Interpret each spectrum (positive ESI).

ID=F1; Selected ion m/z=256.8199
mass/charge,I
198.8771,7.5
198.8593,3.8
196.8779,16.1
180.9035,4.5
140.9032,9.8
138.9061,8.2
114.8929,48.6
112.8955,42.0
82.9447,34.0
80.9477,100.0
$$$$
Likely inorganic or metal-containing ion. (p = 0.65). Observed at 1.5 min.

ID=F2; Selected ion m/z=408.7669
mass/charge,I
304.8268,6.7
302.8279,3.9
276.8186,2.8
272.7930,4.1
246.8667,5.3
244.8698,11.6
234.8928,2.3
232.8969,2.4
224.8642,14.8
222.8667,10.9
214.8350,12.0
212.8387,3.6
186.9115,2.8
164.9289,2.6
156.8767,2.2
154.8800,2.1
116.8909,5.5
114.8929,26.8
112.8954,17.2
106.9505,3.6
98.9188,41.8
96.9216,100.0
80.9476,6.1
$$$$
Likely inorganic or metal-containing ion. (p = 0.80). Observed at 1.5 min.

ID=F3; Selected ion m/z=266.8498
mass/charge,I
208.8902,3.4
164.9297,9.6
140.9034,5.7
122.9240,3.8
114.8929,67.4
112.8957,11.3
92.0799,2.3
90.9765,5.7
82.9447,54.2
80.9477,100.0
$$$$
Likely inorganic or metal-containing ion. (p = 0.80). Observed at 1.5 min.

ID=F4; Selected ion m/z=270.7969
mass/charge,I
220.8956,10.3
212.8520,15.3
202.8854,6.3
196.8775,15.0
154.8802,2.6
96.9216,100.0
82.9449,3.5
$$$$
Likely inorganic or metal-containing ion. (p = 0.65). Observed at 1.5 min.

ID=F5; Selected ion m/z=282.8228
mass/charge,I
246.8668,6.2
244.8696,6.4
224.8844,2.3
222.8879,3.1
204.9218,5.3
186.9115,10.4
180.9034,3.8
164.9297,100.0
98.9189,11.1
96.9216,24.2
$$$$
Likely inorganic or metal-containing ion. (p = 0.80). Observed at 1.5 min.

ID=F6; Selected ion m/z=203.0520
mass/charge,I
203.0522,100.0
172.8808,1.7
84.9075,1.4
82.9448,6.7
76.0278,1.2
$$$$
Composition C6H12NaO6+; not identified further. Another ion of the same compound would help confirm this. Observed at 1.5 min.

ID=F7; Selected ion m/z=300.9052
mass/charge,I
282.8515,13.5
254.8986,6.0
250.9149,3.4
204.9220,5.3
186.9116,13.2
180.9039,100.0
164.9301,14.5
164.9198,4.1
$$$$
Likely inorganic or metal-containing ion. (p = 0.80). Observed at 1.4 min.

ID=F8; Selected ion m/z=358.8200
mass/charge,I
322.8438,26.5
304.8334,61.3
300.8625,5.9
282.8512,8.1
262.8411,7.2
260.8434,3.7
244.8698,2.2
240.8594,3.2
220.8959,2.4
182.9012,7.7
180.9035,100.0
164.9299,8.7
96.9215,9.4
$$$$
Likely inorganic or metal-containing ion. (p = 0.80). Observed at 1.5 min.

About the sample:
Sample origin: Homo sapiens
Method: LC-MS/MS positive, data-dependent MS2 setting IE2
Material: urine
Treatment: smokers
Project: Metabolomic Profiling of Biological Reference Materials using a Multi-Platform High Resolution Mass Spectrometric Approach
Tags: Metabolomics, Biofluid
